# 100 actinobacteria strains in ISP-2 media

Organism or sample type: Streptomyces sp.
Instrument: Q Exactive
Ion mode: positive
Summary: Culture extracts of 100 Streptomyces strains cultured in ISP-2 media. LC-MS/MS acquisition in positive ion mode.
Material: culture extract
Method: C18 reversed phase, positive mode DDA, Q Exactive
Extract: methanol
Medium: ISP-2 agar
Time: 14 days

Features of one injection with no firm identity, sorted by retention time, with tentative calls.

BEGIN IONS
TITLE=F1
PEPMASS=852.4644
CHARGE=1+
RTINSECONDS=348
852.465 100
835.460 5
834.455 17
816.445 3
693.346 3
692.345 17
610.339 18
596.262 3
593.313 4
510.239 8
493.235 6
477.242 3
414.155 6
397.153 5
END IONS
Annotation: Neutral losses: H2O to 834.455.

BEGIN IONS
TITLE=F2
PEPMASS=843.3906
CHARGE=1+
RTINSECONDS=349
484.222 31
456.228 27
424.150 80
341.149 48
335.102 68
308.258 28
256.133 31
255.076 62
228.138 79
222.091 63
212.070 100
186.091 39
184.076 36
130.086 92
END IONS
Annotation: Fragments with one fitting formula: 130.086 C6H12NO2+.

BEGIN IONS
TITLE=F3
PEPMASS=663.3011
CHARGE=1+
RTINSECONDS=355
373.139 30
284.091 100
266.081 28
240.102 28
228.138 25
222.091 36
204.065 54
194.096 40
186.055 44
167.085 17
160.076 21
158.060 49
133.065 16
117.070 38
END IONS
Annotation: Fragments with one fitting formula: 117.070 C9H9+.

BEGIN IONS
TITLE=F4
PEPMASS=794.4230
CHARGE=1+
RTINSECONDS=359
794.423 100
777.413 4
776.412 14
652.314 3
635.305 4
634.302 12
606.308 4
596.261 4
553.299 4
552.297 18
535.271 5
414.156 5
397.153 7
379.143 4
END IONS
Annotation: Neutral losses: H2O to 776.412.
